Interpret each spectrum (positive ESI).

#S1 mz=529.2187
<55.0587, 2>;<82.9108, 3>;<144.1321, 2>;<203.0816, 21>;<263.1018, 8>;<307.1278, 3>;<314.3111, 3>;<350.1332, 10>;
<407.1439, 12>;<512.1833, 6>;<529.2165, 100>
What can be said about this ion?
Ion C27H33N2O9+, likely [M+H]+ of C27H32N2O9; structure open. A better scan would help confirm this. Retention time: 4.4 min.
Ranked candidates for C27H32N2O9 [M+H]+: 3,4-dehydro-strictosidine, C=CC1C(OC2OC(CO)C(O)C(O)C2O)OC=C(C(=O)OC)C1CC1=NCCc2c1[nH]c1ccccc21, p=0.32 | none of these, p=0.68
Peaks: m/z 529.2165 precursor | m/z 407.1439 C19H23N2O8+ | m/z 350.1332 C13H22N2O9+• | m/z 203.0816 C11H11N2O2+

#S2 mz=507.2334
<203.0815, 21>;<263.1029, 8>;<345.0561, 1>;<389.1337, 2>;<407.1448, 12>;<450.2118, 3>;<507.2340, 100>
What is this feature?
Tentative formulas, best first: C25H35N2O9+, score 0.49. Retention time: 4.6 min.

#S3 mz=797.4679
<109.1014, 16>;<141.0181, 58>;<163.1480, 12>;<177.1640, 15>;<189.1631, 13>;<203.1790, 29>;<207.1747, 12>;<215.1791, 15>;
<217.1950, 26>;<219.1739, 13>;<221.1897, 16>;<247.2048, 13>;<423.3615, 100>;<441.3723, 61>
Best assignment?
[M+H]+ of C42H68O14; a weak lead is Soyasaponin III, CC1(C)CC(O)C2(C)CCC3(C)C(=CCC4C5(C)CCC(OC6OC(C(=O)O)C(O)C(O)C6OC6OC(CO)C(O)C(O)C6O)C(C)(CO)C5CCC43C)C2C1 or something close to it. Retention time: 5.1 min.
Ranked candidates for C42H68O14 [M+H]+: Soyasaponin III, CC1(C)CC(O)C2(C)CCC3(C)C(=CCC4C5(C)CCC(OC6OC(C(=O)O)C(O)C(O)C6OC6OC(CO)C(O)C(O)C6O)C(C)(CO)C5CCC43C)C2C1, p=0.29 | none of these, p=0.71
Peaks: m/z 441.3723 C30H49O2+ | m/z 423.3615 C30H47O+ | m/z 221.1897 C15H25O+ | m/z 219.1739 C15H23O+ | m/z 217.1950 C16H25+ | m/z 215.1791 C16H23+ | m/z 207.1747 C14H23O+ | m/z 203.1790 C15H23+ | m/z 177.1640 C13H21+ | m/z 163.1480 C12H19+ | m/z 141.0181 C6H5O4+ | m/z 109.1014 C8H13+

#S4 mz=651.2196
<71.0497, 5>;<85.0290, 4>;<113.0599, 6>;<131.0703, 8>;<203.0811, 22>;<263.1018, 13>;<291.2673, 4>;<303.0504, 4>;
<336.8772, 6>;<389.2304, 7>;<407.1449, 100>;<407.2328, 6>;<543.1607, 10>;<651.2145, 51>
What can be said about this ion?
Small ions: 131.0703 C6H11O3+, 113.0599 C6H9O2+. Retention time: 5.0 min.

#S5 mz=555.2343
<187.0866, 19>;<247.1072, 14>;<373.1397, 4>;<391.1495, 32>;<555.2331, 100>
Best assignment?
Tentative formulas, best first: C29H35N2O9+, score 0.09. Retention time: 5.1 min.

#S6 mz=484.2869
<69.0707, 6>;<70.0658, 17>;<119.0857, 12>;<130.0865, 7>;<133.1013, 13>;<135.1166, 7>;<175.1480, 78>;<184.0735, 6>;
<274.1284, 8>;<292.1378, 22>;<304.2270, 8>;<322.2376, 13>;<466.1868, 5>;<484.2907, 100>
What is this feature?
Small ions: 135.1166 C10H15+, 133.1013 C10H13+, 130.0865 C6H12NO2+, 119.0857 C9H11+, 70.0658 C4H8N+. Tentative formulas, best first: C23H43NNaO8+, score 0.10. Retention time: 4.4 min.

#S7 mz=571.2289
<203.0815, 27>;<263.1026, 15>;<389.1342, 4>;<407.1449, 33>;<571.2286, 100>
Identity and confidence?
Tentative formulas, best first: C29H35N2O10+, score 0.14. Retention time: 4.9 min.

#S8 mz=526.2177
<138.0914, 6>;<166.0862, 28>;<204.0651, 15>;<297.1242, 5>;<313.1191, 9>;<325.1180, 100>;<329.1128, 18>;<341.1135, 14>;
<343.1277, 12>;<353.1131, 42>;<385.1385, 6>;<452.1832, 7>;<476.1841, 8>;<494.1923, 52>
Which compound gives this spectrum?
Best ion formula, uncertain: C27H32N3O8+. Retention time: 4.9 min.
Peaks: m/z 494.1923 C26H28N3O7+ | m/z 476.1841 C26H26N3O6+ | m/z 452.1832 C24H26N3O6+ | m/z 385.1385 C20H21N2O6+ | m/z 353.1131 C19H17N2O5+ | m/z 343.1277 C15H21NO8+• | m/z 341.1135 C18H17N2O5+ | m/z 329.1128 C17H17N2O5+ | m/z 325.1180 C18H17N2O4+ | m/z 313.1191 C17H17N2O4+ | m/z 297.1242 C17H17N2O3+ | m/z 204.0651 C11H10NO3+ | m/z 166.0862 C9H12NO2+ | m/z 138.0914 C8H12NO+

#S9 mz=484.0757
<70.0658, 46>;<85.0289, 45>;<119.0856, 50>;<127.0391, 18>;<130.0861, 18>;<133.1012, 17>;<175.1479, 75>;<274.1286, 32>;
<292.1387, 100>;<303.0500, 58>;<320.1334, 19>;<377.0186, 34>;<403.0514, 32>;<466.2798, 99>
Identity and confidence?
Small ions: 133.1012 C10H13+, 130.0861 C6H12NO2+, 127.0391 C6H7O3+, 119.0856 C9H11+, 85.0289 C4H5O2+, 70.0658 C4H8N+. Retention time: 4.6 min.

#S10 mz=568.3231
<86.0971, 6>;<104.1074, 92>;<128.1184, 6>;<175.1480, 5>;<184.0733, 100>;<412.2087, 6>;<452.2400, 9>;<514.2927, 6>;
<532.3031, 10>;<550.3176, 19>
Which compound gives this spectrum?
A weak lead: PC 18:1;O2, C26H50NO10P, [M+H]+. Retention time: 5.0 min.
Peaks: m/z 532.3031 C26H47NO8P+ | m/z 514.2927 C26H45NO7P+ | m/z 452.2400 C20H39NO8P+ | m/z 412.2087 C17H35NO8P+ | m/z 184.0733 C5H15NO4P+ | m/z 175.1480 C13H19+ | m/z 104.1074 C5H14NO+ | m/z 86.0971 C5H12N+

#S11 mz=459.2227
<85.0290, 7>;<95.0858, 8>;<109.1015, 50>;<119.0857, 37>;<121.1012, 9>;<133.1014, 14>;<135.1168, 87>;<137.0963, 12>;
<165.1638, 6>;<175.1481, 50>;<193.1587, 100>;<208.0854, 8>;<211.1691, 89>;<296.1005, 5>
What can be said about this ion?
[M+H]+ of C22H34O10; a weak lead is CC1=CC(=O)CC(C)(C)C1CCC(C)OC1OC(COC(=O)CC(=O)O)C(O)C(O)C1O or something close to it. Likely class: Fatty Acyls. Retention time: 5.1 min.
Ranked candidates for C22H34O10 [M+H]+: CC1=CC(=O)CC(C)(C)C1CCC(C)OC1OC(COC(=O)CC(=O)O)C(O)C(O)C1O, p=0.69 | none of these, p=0.31
Peaks: m/z 211.1691 C13H23O2+ | m/z 193.1587 C13H21O+ | m/z 175.1481 C13H19+ | m/z 165.1638 C12H21+ | m/z 137.0963 C9H13O+ | m/z 135.1168 C10H15+ | m/z 133.1014 C10H13+ | m/z 121.1012 C9H13+ | m/z 119.0857 C9H11+ | m/z 109.1015 C8H13+ | m/z 95.0858 C7H11+ | m/z 85.0290 C4H5O2+

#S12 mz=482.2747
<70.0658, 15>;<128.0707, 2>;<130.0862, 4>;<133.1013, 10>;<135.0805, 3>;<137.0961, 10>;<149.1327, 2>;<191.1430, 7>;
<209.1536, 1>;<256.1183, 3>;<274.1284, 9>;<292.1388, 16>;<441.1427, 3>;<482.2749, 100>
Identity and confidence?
Best ion formula, uncertain: C25H40NO8+. Retention time: 4.5 min.
Peaks: m/z 482.2749 precursor | m/z 292.1388 C12H22NO7+ | m/z 274.1284 C12H20NO6+ | m/z 256.1183 C12H18NO5+ | m/z 209.1536 C13H21O2+ | m/z 191.1430 C13H19O+ | m/z 137.0961 C9H13O+ | m/z 135.0805 C9H11O+ | m/z 133.1013 C10H13+ | m/z 130.0862 C6H12NO2+ | m/z 128.0707 C6H10NO2+ | m/z 70.0658 C4H8N+

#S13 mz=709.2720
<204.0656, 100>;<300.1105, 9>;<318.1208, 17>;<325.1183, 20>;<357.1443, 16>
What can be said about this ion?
Best ion formula, uncertain: C35H41N4O12+. Retention time: 5.1 min.
Ranked candidates for C35H40N4O12 [M+H]+: COC(=O)C1C(=O)c2c([nH]c(Cc3[nH]c(C=O)c(C)c3CCO)c2C)C1c1[nH]c(CC2NC(=O)C(C(O)CO)=C2C(=O)O)c(C)c1CCC(=O)O (in silico), p=0.12 | none of these, p=0.88
Peaks: m/z 357.1443 C19H21N2O5+ | m/z 325.1183 C18H17N2O4+ | m/z 318.1208 C16H18N2O5+• | m/z 204.0656 C11H10NO3+

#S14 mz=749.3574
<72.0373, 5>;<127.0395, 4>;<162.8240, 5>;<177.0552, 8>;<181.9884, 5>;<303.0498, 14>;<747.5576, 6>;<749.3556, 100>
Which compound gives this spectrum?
Best ion formula, uncertain: C33H58NaO17+. This ion alone may not settle the call. Retention time: 5.0 min.
Peaks: m/z 749.3556 precursor | m/z 303.0498 C15H11O7+ | m/z 177.0552 C10H9O3+ | m/z 127.0395 C6H7O3+

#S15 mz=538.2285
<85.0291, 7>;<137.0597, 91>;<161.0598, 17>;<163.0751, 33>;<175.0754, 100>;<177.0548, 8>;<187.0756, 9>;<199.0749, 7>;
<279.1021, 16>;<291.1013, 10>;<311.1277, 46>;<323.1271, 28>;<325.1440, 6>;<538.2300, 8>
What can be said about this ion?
[M+NH4]+ of C26H32O11; a weak lead is COc1cc(C2Oc3c(OC)cc(C=CCO)cc3C2COC2OC(CO)C(O)C(O)C2O)ccc1O or something close to it. Likely class: 2-arylbenzofuran flavonoids. Retention time: 4.8 min.
Ranked candidates for C26H32O11 [M+NH4]+: Dehydrodiconiferyl alcohol 4-O-beta-D-glucopyranoside, COc1cc(C2Oc3c(OC)cc(C=CCO)cc3C2CO)ccc1OC1OC(CO)C(O)C(O)C1O, p=0.30 | COc1cc(C2Oc3c(OC)cc(C=CCO)cc3C2COC2OC(CO)C(O)C(O)C2O)ccc1O, p=0.05 | COc1cc(C2Oc3c(OC)cc(C=CCOC4OC(CO)C(O)C(O)C4O)cc3C2CO)ccc1O, p=0.05 | none of these, p=0.60
Peaks: m/z 538.2300 precursor | m/z 325.1440 C20H21O4+ | m/z 311.1277 C19H19O4+ | m/z 291.1013 C19H15O3+ | m/z 279.1021 C18H15O3+ | m/z 199.0749 C13H11O2+ | m/z 187.0756 C12H11O2+ | m/z 177.0548 C10H9O3+ | m/z 175.0754 C11H11O2+ | m/z 163.0751 C10H11O2+ | m/z 161.0598 C10H9O2+ | m/z 137.0597 C8H9O2+ | m/z 85.0291 C4H5O2+

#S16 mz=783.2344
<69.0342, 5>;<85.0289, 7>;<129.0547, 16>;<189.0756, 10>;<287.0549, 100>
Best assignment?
[M+H]+ of C35H42O20; a weak lead is CC(=O)OC1C(C)OC(OCC2OC(Oc3c(-c4ccc(O)cc4)oc4cc(O)cc(O)c4c3=O)C(O)C(O)C2O)C(O)C1OC1OC(C)C(O)C(O)C1O or something close to it. Likely class: Flavonoids. Retention time: 5.0 min.
Peaks: m/z 287.0549 C15H11O6+ | m/z 189.0756 C8H13O5+ | m/z 129.0547 C6H9O3+ | m/z 85.0289 C4H5O2+ | m/z 69.0342 C4H5O+

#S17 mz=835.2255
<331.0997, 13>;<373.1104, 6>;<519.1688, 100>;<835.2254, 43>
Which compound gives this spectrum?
Ion C36H44NaO21+, likely [M+Na]+ of C36H44O21; structure open. Likely class: Flavonoids. Retention time: 4.9 min.
Ranked candidates for C36H44O21 [M+Na]+: COc1cc(O)c2c(=O)c(OC3OC(COC4OC(C)C(OC(C)=O)C(OC5OC(C)C(O)C(O)C5O)C4O)C(O)C(O)C3O)c(-c3ccc(O)c(O)c3)oc2c1, p=0.20 | none of these, p=0.80
Peaks: m/z 835.2254 precursor | m/z 519.1688 C20H32NaO14+ | m/z 373.1104 C14H22NaO10+ | m/z 331.0997 C12H20NaO9+

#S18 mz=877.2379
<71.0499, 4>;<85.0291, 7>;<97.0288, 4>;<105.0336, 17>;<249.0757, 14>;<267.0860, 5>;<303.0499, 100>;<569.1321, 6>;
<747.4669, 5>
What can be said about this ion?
Ion C40H45O22+, likely [M+H]+ of C40H44O22; structure open. Likely class: Flavonoids. Retention time: 4.7 min.
Ranked candidates for C40H44O22 [M+H]+: CC1OC(OCC2OC(Oc3c(-c4ccc(O)c(O)c4)oc4cc(OC5OC(COC(=O)c6ccccc6)C(O)C(O)C5O)cc(O)c4c3=O)C(O)C(O)C2O)C(O)C(O)C1O, p=0.13 | none of these, p=0.87
Peaks: m/z 569.1321 C28H25O13+ | m/z 303.0499 C15H11O7+ | m/z 267.0860 C13H15O6+ | m/z 249.0757 C13H13O5+ | m/z 105.0336 C7H5O+ | m/z 97.0288 C5H5O2+ | m/z 85.0291 C4H5O2+ | m/z 71.0499 C4H7O+

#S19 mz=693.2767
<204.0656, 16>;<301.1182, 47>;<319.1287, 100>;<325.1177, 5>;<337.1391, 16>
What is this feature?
Ion C35H41N4O11+, likely [M+H]+ of C35H40N4O11; structure open. Likely class: Tetrapyrroles and derivatives. Retention time: 4.8 min.
Ranked candidates for C35H40N4O11 [M+H]+: COC(=O)C1C(=O)c2c([nH]c(Cc3[nH]c(C=O)c(C)c3CCO)c2C)C1c1[nH]c(C=C2NC(=O)C(C(O)CO)=C2CO)c(C)c1CCC(=O)O (in silico), p=0.11 | none of these, p=0.89
Peaks: m/z 337.1391 C16H21N2O6+ | m/z 325.1177 C18H17N2O4+ | m/z 319.1287 C16H19N2O5+ | m/z 301.1182 C16H17N2O4+ | m/z 204.0656 C11H10NO3+

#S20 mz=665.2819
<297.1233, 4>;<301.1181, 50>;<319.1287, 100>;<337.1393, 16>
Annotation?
Best ion formula, uncertain: C33H45O14+. This ion alone may not settle the call. Some main peaks are unassigned, so the spectrum may be mixed. Retention time: 5.1 min.

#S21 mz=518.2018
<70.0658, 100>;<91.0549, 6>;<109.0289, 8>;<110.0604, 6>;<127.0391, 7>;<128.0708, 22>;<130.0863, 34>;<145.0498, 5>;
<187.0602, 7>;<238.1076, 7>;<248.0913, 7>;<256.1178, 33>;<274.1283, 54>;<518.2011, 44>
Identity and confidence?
Tentative formulas, best first: C26H32NO10+, score 0.90. Under C26H32NO10+: peaks explained: 274.1283 C12H20NO6+, 256.1178 C12H18NO5+, 248.0913 C13H14NO4+, 238.1076 C12H16NO4+, 187.0602 C8H11O5+, 145.0498 C6H9O4+, 127.0391 C6H7O3+, 109.0289 C6H5O2+, 91.0549 C7H7+. Retention time: 4.8 min.

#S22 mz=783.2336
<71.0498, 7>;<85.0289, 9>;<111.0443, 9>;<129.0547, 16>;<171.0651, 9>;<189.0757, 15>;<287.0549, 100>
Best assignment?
[M+H]+ of C35H42O20; a weak lead is CC(=O)OC1C(C)OC(OCC2OC(Oc3c(-c4ccc(O)cc4)oc4cc(O)cc(O)c4c3=O)C(O)C(O)C2O)C(O)C1OC1OC(C)C(O)C(O)C1O or something close to it. Likely class: Flavonoids. Retention time: 4.6 min.
Peaks: m/z 287.0549 C15H11O6+ | m/z 189.0757 C8H13O5+ | m/z 171.0651 C8H11O4+ | m/z 129.0547 C6H9O3+ | m/z 111.0443 C6H7O2+ | m/z 85.0289 C4H5O2+ | m/z 71.0498 C4H7O+

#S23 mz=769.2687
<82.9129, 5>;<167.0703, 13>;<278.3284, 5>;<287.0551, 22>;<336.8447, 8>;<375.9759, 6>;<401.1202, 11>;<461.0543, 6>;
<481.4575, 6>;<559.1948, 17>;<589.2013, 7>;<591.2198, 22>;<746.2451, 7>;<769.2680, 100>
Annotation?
[M+Na]+ of C37H46O16; a weak lead is COc1cc(C2OC(c3cc(OC)c(OC(CO)C(O)c4ccc(OC5OC(CO)C(O)C(O)C5O)c(OC)c4)c(OC)c3)C3COCC23)ccc1O or something close to it. A better scan would help confirm this. Retention time: 4.8 min.
Ranked candidates for C37H46O16 [M+Na]+: COc1cc(C2OCC3C(c4cc(OC)c(OC(CO)C(O)c5ccc(OC6OC(CO)C(O)C(O)C6O)c(OC)c5)c(OC)c4)OCC23)ccc1O (in silico), p=0.11 | COc1cc(C2OC(c3cc(OC)c(OC(CO)C(O)c4ccc(OC5OC(CO)C(O)C(O)C5O)c(OC)c4)c(OC)c3)C3COCC23)ccc1O, p=0.04 | none of these, p=0.85
Peaks: m/z 769.2680 precursor | m/z 591.2198 C31H36NaO10+ | m/z 559.1948 C30H32NaO9+ | m/z 461.0543 C15H18NaO15+ | m/z 401.1202 C19H22NaO8+ | m/z 287.0551 C15H11O6+ | m/z 167.0703 C9H11O3+

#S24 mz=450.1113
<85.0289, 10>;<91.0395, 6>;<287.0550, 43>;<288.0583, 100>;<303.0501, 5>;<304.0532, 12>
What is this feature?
Precursor loses C6H10O4 to 304.0532, C6H10O5 to 288.0583. Small ions: 91.0395 C3H7O3+, 85.0289 C4H5O2+. Retention time: 4.9 min.

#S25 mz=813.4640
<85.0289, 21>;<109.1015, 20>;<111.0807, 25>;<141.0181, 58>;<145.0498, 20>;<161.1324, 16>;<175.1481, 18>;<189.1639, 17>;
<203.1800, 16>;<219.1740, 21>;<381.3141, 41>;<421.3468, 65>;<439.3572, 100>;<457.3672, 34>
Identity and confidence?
[M+H]+ of C42H68O15; a weak lead is Kudzusaponin SA1, CC1(C)CC2C3=CCC4C5(C)CCC(OC6OC(C(=O)O)C(O)C(O)C6OC6OC(CO)C(O)C(O)C6O)C(C)(CO)C5CCC4(C)C3(C)CCC2(C)C(O)C1O or something close to it. Retention time: 5.2 min.
Ranked candidates for C42H68O15 [M+H]+: Kudzusaponin SA1, CC1(C)CC2C3=CCC4C5(C)CCC(OC6OC(C(=O)O)C(O)C(O)C6OC6OC(CO)C(O)C(O)C6O)C(C)(CO)C5CCC4(C)C3(C)CCC2(C)C(O)C1O, p=0.16 | none of these, p=0.84
Peaks: m/z 457.3672 C30H49O3+ | m/z 439.3572 C30H47O2+ | m/z 421.3468 C30H45O+ | m/z 219.1740 C15H23O+ | m/z 203.1800 C15H23+ | m/z 189.1639 C14H21+ | m/z 175.1481 C13H19+ | m/z 161.1324 C12H17+ | m/z 145.0498 C6H9O4+ | m/z 141.0181 C6H5O4+ | m/z 111.0807 C7H11O+ | m/z 109.1015 C8H13+ | m/z 85.0289 C4H5O2+

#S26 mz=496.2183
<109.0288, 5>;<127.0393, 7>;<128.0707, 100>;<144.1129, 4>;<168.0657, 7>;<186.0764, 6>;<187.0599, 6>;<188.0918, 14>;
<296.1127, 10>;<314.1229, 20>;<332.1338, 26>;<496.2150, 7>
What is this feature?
Ion C24H34NO10+, likely [M+H]+ of C24H33NO10; structure open. Retention time: 4.8 min.
Peaks: m/z 496.2150 precursor | m/z 332.1338 C14H22NO8+ | m/z 314.1229 C14H20NO7+ | m/z 296.1127 C14H18NO6+ | m/z 188.0918 C8H14NO4+ | m/z 187.0599 C8H11O5+ | m/z 186.0764 C8H12NO4+ | m/z 168.0657 C8H10NO3+ | m/z 128.0707 C6H10NO2+ | m/z 127.0393 C6H7O3+ | m/z 109.0288 C6H5O2+

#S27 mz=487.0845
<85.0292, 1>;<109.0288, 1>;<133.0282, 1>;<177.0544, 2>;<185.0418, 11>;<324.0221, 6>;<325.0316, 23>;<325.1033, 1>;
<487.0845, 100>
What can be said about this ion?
[M+Na]+ of C21H20O12; a weak lead is Hyperoside, O=c1c(OC2OC(CO)C(O)C(O)C2O)c(-c2ccc(O)c(O)c2)oc2cc(O)cc(O)c12 or something close to it. Likely class: Flavonoids. Retention time: 4.6 min.
Ranked candidates for C21H20O12 [M+Na]+: Hyperoside, O=c1c(OC2OC(CO)C(O)C(O)C2O)c(-c2ccc(O)c(O)c2)oc2cc(O)cc(O)c12, p=0.63 | Isoquercitroside, O=c1c(OC2OC(C(O)CO)C(O)C2O)c(-c2ccc(O)c(O)c2)oc2cc(O)cc(O)c12, p=0.08 | none of these, p=0.29
Peaks: m/z 487.0845 precursor | m/z 325.0316 C15H10NaO7+ | m/z 185.0418 C6H10NaO5+ | m/z 177.0544 C10H9O3+ | m/z 133.0282 C8H5O2+ | m/z 109.0288 C6H5O2+ | m/z 85.0292 C4H5O2+

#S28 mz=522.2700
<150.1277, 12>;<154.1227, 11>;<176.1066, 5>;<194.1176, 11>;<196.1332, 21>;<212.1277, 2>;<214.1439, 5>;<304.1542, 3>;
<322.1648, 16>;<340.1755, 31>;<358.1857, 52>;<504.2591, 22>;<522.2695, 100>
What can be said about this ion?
Best ion formula, uncertain: C28H36N5O5+. A better scan would help confirm this. Retention time: 5.0 min.
Peaks: m/z 522.2695 precursor | m/z 340.1755 C15H24N4O5+• | m/z 322.1648 C17H24NO5+ | m/z 304.1542 C17H22NO4+ | m/z 214.1439 C11H20NO3+ | m/z 212.1277 C11H18NO3+ | m/z 196.1332 C11H18NO2+ | m/z 194.1176 C11H16NO2+ | m/z 176.1066 C11H14NO+ | m/z 154.1227 C9H16NO+ | m/z 150.1277 C10H16N+

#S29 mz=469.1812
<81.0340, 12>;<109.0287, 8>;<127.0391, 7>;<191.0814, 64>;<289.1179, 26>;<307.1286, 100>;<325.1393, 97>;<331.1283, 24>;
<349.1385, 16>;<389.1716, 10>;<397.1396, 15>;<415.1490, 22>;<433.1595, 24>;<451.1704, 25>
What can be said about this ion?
Best ion formula, uncertain: C21H29N2O10+. Retention time: 4.4 min.
Peaks: m/z 451.1704 C21H27N2O9+ | m/z 433.1595 C21H25N2O8+ | m/z 415.1490 C21H23N2O7+ | m/z 397.1396 C21H21N2O6+ | m/z 389.1716 C20H25N2O6+ | m/z 349.1385 C17H21N2O6+ | m/z 331.1283 C17H19N2O5+ | m/z 325.1393 C15H21N2O6+ | m/z 307.1286 C15H19N2O5+ | m/z 289.1179 C15H17N2O4+ | m/z 191.0814 C10H11N2O2+ | m/z 127.0391 C6H7O3+ | m/z 109.0287 C6H5O2+ | m/z 81.0340 C5H5O+

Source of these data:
Organism: Galega officinalis
MS platform: Orbitrap Fusion
Sample: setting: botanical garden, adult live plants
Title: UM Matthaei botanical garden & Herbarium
